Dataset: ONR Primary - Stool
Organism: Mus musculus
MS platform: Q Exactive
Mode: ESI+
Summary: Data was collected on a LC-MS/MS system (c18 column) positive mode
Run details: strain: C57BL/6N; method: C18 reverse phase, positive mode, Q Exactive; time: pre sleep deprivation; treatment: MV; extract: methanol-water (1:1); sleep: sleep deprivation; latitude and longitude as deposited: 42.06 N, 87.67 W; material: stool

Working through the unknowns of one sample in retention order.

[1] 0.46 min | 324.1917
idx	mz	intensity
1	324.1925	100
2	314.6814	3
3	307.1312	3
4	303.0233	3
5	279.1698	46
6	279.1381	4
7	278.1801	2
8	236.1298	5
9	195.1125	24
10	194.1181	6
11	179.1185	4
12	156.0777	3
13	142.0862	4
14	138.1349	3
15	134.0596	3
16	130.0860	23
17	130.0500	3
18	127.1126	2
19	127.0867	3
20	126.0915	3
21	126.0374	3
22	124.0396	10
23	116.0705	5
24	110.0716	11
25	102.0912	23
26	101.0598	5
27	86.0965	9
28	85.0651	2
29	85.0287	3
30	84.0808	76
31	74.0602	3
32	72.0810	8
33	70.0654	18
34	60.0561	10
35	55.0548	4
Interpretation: Best ion formula, uncertain: C16H26N3O4+. This scan alone may not settle the call.
Annotated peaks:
m/z 324.1925 C16H26N3O4+ precursor
m/z 279.1698 C15H23N2O3+ (CH3NO lost)
m/z 195.1125 C10H15N2O2+
m/z 194.1181 C11H16NO2+
m/z 179.1185 C10H15N2O+
m/z 142.0862 C7H12NO2+
m/z 130.0860 C6H12NO2+
m/z 124.0396 C6H6NO2+
m/z 116.0705 C5H10NO2+
m/z 110.0716 C5H8N3+
m/z 102.0912 C5H12NO+
m/z 101.0598 C5H9O2+
m/z 86.0965 C5H12N+
m/z 85.0287 C4H5O2+
m/z 84.0808 C5H10N+
m/z 72.0810 C4H10N+
m/z 70.0654 C4H8N+
m/z 55.0548 C4H7+

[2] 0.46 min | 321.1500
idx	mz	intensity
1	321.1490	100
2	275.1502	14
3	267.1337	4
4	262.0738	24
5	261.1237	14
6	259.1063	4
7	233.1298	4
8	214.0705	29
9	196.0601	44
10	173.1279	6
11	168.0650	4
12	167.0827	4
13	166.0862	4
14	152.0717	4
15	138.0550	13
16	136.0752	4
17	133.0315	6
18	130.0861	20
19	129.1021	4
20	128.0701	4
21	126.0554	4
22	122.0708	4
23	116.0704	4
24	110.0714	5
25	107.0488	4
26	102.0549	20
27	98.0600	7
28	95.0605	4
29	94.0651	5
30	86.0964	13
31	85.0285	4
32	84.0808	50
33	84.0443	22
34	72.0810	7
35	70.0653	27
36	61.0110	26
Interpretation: Small ions: 126.0554 C6H8NO2+, 122.0708 C6H8N3+, 116.0704 C5H10NO2+, 110.0714 C5H8N3+, 107.0488 C7H7O+, 102.0549 C4H8NO2+, 98.0600 C5H8NO+, 95.0605 C5H7N2+, 94.0651 C6H8N+, 86.0964 C5H12N+, 85.0285 C4H5O2+, 84.0808 C5H10N+, 84.0443 C4H6NO+, 72.0810 C4H10N+, 70.0653 C4H8N+. No formula scored well. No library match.

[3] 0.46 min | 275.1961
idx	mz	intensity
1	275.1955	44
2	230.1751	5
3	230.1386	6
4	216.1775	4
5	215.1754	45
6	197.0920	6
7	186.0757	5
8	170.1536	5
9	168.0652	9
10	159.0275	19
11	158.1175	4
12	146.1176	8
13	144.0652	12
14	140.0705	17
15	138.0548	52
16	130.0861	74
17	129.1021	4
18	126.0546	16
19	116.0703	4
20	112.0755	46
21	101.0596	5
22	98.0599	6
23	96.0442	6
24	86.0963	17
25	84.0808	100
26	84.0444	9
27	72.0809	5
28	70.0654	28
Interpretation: C13H27N2O4+; most likely C13H26N2O4 as [M+H]+. No structure assigned. Class: Carboxylic acids and derivatives.
Annotated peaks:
m/z 275.1955 C13H27N2O4+ precursor
m/z 230.1751 C12H24NO3+ (CH3NO lost)
m/z 230.1386 C11H20NO4+ (C2H7N lost)
m/z 215.1754 C11H23N2O2+ (C2H4O2 lost)
m/z 170.1536 C10H20NO+
m/z 158.1175 C8H16NO2+
m/z 146.1176 C7H16NO2+
m/z 144.0652 C6H10NO3+
m/z 140.0705 C7H10NO2+
m/z 138.0548 C7H8NO2+
m/z 130.0861 C6H12NO2+
m/z 129.1021 C6H13N2O+
m/z 126.0546 C6H8NO2+
m/z 116.0703 C5H10NO2+
m/z 112.0755 C6H10NO+
m/z 101.0596 C5H9O2+
m/z 98.0599 C5H8NO+
m/z 96.0442 C5H6NO+
m/z 86.0963 C5H12N+
m/z 84.0808 C5H10N+
m/z 84.0444 C4H6NO+
m/z 72.0809 C4H10N+
m/z 70.0654 C4H8N+

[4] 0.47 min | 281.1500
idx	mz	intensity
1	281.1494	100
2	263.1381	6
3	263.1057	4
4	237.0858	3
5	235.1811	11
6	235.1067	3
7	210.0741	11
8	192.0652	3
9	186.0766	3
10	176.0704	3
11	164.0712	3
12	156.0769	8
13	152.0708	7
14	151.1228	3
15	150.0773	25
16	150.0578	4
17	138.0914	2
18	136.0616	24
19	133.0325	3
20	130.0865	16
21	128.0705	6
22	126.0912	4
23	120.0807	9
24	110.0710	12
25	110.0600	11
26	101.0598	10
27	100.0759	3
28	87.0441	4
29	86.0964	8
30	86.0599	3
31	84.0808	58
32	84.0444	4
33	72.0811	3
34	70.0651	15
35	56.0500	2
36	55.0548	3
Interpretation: Best ion formula, uncertain: C14H21N2O4+. This scan alone may not settle the call.
Candidates, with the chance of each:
C[N+](C)(C)CC(=O)NC(Cc1ccc(O)cc1)C(=O)O as [M]+ (30%)
Val-Tyr, CC(C)C(N)C(=O)NC(Cc1ccc(O)cc1)C(=O)O as [M+H]+ (8%)
other (62%)
Annotated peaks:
m/z 281.1494 C14H21N2O4+ precursor
m/z 263.1381 C14H19N2O3+ (H2O lost)
m/z 237.0858 C11H13N2O4+ (C3H8 lost)
m/z 235.1067 C12H15N2O3+ (C2H6O lost)
m/z 192.0652 C10H10NO3+ (C4H11NO lost)
m/z 186.0766 C8H12NO4+ (C6H9N lost)
m/z 176.0704 C10H10NO2+
m/z 164.0712 C9H10NO2+
m/z 152.0708 C8H10NO2+
m/z 151.1228 C9H15N2+
m/z 138.0914 C8H12NO+
m/z 130.0865 C6H12NO2+
m/z 128.0705 C6H10NO2+
m/z 126.0912 C7H12NO+
m/z 120.0807 C8H10N+
m/z 110.0600 C6H8NO+
m/z 101.0598 C5H9O2+
m/z 100.0759 C5H10NO+
m/z 87.0441 C4H7O2+
m/z 86.0964 C5H12N+
m/z 86.0599 C4H8NO+
m/z 84.0808 C5H10N+
m/z 84.0444 C4H6NO+
m/z 72.0811 C4H10N+
m/z 70.0651 C4H8N+
m/z 56.0500 C3H6N+
m/z 55.0548 C4H7+

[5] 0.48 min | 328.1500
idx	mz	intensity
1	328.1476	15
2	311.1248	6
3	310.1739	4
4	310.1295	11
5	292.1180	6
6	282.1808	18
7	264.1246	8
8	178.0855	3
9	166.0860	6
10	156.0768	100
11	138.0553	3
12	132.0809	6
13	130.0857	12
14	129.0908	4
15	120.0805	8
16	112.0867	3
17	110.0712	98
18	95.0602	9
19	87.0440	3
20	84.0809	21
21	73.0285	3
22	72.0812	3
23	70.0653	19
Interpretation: Best ion formula, uncertain: C14H22N3O6+.
Annotated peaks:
m/z 328.1476 C14H22N3O6+ precursor
m/z 166.0860 C9H12NO2+
m/z 156.0768 C6H10N3O2+
m/z 132.0809 C9H10N+
m/z 130.0857 C6H12NO2+
m/z 120.0805 C8H10N+
m/z 110.0712 C5H8N3+
m/z 95.0602 C5H7N2+
m/z 84.0809 C5H10N+
m/z 70.0653 C4H8N+

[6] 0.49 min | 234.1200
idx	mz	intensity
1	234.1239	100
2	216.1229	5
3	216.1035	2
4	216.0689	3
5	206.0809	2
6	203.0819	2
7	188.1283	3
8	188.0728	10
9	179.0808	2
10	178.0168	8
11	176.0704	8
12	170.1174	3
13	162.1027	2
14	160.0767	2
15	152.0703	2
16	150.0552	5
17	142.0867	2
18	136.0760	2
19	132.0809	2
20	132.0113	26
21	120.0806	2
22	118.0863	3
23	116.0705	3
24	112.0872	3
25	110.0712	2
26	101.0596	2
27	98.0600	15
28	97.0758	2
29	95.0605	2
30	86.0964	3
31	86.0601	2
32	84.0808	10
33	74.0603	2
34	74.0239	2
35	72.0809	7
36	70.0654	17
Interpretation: Small ions: 170.1174 C9H16NO2+, 152.0703 C8H10NO2+, 142.0867 C7H12NO2+, 136.0760 C8H10NO+, 120.0806 C8H10N+, 118.0863 C5H12NO2+, 116.0705 C5H10NO2+, 110.0712 C5H8N3+, 101.0596 C5H9O2+, 98.0600 C5H8NO+, 97.0758 C5H9N2+, 95.0605 C5H7N2+, 86.0964 C5H12N+, 86.0601 C4H8NO+, 84.0808 C5H10N+, 74.0603 C3H8NO+, 74.0239 C2H4NO2+, 72.0809 C4H10N+, 70.0654 C4H8N+. No formula scored well. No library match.

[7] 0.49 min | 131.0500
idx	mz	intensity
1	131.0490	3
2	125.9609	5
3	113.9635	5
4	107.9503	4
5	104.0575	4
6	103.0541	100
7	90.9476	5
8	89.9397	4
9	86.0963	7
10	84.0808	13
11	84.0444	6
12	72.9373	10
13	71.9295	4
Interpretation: Precursor loses CO to 103.0541. Small ions: 103.0541 C8H7+, 84.0808 C5H10N+. No formula scored well. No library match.

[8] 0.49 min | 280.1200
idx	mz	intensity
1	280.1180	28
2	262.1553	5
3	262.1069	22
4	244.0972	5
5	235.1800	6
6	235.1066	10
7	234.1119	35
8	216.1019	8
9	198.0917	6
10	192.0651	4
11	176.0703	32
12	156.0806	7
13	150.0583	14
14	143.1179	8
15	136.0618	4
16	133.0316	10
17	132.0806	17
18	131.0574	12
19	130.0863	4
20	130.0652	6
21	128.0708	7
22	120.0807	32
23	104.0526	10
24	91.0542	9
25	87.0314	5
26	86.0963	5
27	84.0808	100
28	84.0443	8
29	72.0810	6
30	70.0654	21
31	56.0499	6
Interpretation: Best ion formula, uncertain: C14H18NO5+.
Annotated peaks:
m/z 280.1180 C14H18NO5+ precursor
m/z 262.1069 C14H16NO4+ (H2O lost)
m/z 244.0972 C14H14NO3+ (2 H2O lost)
m/z 234.1119 C13H16NO3+ (CH2O2 lost)
m/z 216.1019 C13H14NO2+ (CH2O2 + H2O lost)
m/z 198.0917 C13H12NO+ (CH6O4 lost)
m/z 192.0651 C10H10NO3+ (C4H8O2 lost)
m/z 176.0703 C10H10NO2+
m/z 156.0806 C11H10N+
m/z 132.0806 C9H10N+
m/z 130.0863 C6H12NO2+
m/z 130.0652 C9H8N+
m/z 128.0708 C6H10NO2+
m/z 120.0807 C8H10N+
m/z 91.0542 C7H7+
m/z 86.0963 C5H12N+
m/z 84.0808 C5H10N+
m/z 84.0443 C4H6NO+
m/z 72.0810 C4H10N+
m/z 70.0654 C4H8N+
m/z 56.0499 C3H6N+

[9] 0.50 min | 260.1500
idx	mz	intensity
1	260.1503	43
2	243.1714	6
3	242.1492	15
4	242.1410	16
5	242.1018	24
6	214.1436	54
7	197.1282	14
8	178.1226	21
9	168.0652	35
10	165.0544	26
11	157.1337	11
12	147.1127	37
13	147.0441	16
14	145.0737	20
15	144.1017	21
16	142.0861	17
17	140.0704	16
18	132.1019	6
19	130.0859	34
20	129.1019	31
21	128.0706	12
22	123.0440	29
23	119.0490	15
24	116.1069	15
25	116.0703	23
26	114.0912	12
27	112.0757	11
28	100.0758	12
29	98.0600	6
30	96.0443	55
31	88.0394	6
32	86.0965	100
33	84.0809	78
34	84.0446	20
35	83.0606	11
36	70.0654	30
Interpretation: Best ion formula, uncertain: C12H22NO5+. This scan alone may not settle the call.
Annotated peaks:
m/z 260.1503 C12H22NO5+ precursor
m/z 214.1436 C11H20NO3+ (CH2O2 lost)
m/z 178.1226 C11H16NO+ (CH6O4 lost)
m/z 165.0544 C9H9O3+ (C3H13NO2 lost)
m/z 147.0441 C9H7O2+
m/z 144.1017 C7H14NO2+
m/z 142.0861 C7H12NO2+
m/z 140.0704 C7H10NO2+
m/z 132.1019 C6H14NO2+
m/z 130.0859 C6H12NO2+
m/z 128.0706 C6H10NO2+
m/z 123.0440 C7H7O2+
m/z 119.0490 C8H7O+
m/z 116.1069 C6H14NO+
m/z 116.0703 C5H10NO2+
m/z 114.0912 C6H12NO+
m/z 112.0757 C6H10NO+
m/z 100.0758 C5H10NO+
m/z 98.0600 C5H8NO+
m/z 96.0443 C5H6NO+
m/z 88.0394 C3H6NO2+
m/z 86.0965 C5H12N+
m/z 84.0809 C5H10N+
m/z 84.0446 C4H6NO+
m/z 70.0654 C4H8N+

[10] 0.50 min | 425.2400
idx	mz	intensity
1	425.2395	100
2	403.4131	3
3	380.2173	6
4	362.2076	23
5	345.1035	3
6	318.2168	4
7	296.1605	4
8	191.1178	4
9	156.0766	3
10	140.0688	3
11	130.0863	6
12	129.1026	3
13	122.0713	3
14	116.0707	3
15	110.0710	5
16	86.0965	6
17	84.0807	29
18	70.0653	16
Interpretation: Best ion formula, uncertain: C20H33N4O6+. Another ion of the same compound would help confirm this.
Annotated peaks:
m/z 425.2395 C20H33N4O6+ precursor
m/z 380.2173 C19H30N3O5+ (CH3NO lost)
m/z 362.2076 C19H28N3O4+ (CH5NO2 lost)
m/z 318.2168 C18H28N3O2+
m/z 296.1605 C14H22N3O4+
m/z 191.1178 C11H15N2O+
m/z 156.0766 C6H10N3O2+
m/z 140.0688 C5H8N4O+•
m/z 130.0863 C6H12NO2+
m/z 129.1026 C6H13N2O+
m/z 122.0713 C6H8N3+
m/z 116.0707 C5H10NO2+
m/z 110.0710 C5H8N3+
m/z 86.0965 C5H12N+
m/z 84.0807 C5H10N+
m/z 70.0653 C4H8N+

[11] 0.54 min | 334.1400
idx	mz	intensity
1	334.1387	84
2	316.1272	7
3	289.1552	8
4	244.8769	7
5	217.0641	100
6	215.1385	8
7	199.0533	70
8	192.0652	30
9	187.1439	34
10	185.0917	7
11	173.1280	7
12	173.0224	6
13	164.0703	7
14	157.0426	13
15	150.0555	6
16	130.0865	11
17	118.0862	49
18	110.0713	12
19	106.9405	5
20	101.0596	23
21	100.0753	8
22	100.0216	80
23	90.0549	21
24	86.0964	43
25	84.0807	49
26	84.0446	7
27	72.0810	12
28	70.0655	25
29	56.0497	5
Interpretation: Best ion formula, uncertain: C16H20N3O5+. This scan alone may not settle the call.
Annotated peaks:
m/z 334.1387 C16H20N3O5+ precursor
m/z 192.0652 C10H10NO3+
m/z 185.0917 C8H13N2O3+
m/z 164.0703 C9H10NO2+
m/z 150.0555 C8H8NO2+
m/z 130.0865 C6H12NO2+
m/z 118.0862 C5H12NO2+
m/z 110.0713 C5H8N3+
m/z 101.0596 C5H9O2+
m/z 100.0753 C5H10NO+
m/z 90.0549 C3H8NO2+
m/z 86.0964 C5H12N+
m/z 84.0807 C5H10N+
m/z 84.0446 C4H6NO+
m/z 72.0810 C4H10N+
m/z 70.0655 C4H8N+
m/z 56.0497 C3H6N+

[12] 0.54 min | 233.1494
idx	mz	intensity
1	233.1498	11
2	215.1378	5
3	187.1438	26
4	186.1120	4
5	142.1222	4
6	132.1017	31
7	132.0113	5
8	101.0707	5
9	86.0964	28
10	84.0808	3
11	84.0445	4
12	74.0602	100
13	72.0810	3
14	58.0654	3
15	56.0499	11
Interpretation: C10H21N2O4+; most likely C10H20N2O4 as [M+H]+. No structure assigned.
Candidates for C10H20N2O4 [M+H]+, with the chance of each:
Threonylleucine, CC(C)CC(NC(=O)C(N)C(C)O)C(=O)O (30%)
Thr-Ile, CCC(C)C(NC(=O)C(N)C(C)O)C(=O)O (10%)
other (60%)
Annotated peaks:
m/z 233.1498 C10H21N2O4+ precursor
m/z 187.1438 C9H19N2O2+ (CH2O2 lost)
m/z 132.1017 C6H14NO2+
m/z 101.0707 C4H9N2O+
m/z 86.0964 C5H12N+
m/z 74.0602 C3H8NO+
m/z 56.0499 C3H6N+

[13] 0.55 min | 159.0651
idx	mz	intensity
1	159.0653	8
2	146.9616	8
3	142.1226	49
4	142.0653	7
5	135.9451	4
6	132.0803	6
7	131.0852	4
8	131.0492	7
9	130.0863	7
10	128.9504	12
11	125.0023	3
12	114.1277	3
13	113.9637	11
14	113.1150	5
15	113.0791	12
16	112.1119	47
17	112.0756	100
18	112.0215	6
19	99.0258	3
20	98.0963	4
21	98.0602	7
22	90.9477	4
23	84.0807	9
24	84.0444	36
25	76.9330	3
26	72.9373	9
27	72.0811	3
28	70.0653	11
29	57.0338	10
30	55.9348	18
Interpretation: Small ions: 98.0602 C5H8NO+, 84.0444 C4H6NO+, 57.0338 C3H5O+. No formula scored well. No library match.

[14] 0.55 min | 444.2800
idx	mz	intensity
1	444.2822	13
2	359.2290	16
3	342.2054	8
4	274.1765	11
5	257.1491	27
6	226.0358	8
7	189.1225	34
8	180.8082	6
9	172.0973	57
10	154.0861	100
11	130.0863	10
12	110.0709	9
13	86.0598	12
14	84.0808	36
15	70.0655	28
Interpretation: Small ions: 172.0973 C8H14NO3+, 154.0861 C8H12NO2+, 130.0863 C6H12NO2+, 110.0709 C5H8N3+, 86.0598 C4H8NO+, 84.0808 C5H10N+, 70.0655 C4H8N+. No formula scored well. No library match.

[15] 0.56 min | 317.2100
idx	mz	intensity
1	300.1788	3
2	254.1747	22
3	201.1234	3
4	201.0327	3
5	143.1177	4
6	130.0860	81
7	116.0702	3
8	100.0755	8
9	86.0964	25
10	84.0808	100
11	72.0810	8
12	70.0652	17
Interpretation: Small ions: 100.0755 C5H10NO+, 86.0964 C5H12N+, 84.0808 C5H10N+, 72.0810 C4H10N+, 70.0652 C4H8N+. No formula scored well. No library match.

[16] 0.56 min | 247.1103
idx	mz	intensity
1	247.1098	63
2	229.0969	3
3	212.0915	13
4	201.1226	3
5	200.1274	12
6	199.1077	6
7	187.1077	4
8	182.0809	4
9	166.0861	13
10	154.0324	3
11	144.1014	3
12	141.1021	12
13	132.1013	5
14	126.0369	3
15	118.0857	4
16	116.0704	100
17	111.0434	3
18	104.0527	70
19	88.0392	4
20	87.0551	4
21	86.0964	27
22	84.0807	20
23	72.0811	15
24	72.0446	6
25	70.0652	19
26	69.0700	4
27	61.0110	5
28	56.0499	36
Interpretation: Likely Methionylproline, CSCCC(N)C(=O)N1CCCC1C(=O)O or a close isomer (C10H18N2O3S, [M+H]+). Class: Carboxylic acids and derivatives.
Candidates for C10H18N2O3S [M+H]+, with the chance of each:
Methionylproline, CSCCC(N)C(=O)N1CCCC1C(=O)O (75%)
other (25%)
Annotated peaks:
m/z 247.1098 C10H19N2O3S+ precursor
m/z 200.1274 C10H18NO3+ (HNS lost)
m/z 199.1077 C9H15N2O3+ (CH4S lost)
m/z 166.0861 C9H12NO2+ (CH7NOS lost)
m/z 141.1021 C7H13N2O+
m/z 132.1013 C6H14NO2+
m/z 118.0857 C5H12NO2+
m/z 116.0704 C5H10NO2+
m/z 104.0527 C4H10NS+
m/z 88.0392 C3H6NO2+
m/z 87.0551 C3H7N2O+
m/z 86.0964 C5H12N+
m/z 84.0807 C5H10N+
m/z 72.0811 C4H10N+
m/z 72.0446 C3H6NO+
m/z 70.0652 C4H8N+
m/z 69.0700 C5H9+
m/z 61.0110 C2H5S+
m/z 56.0499 C3H6N+
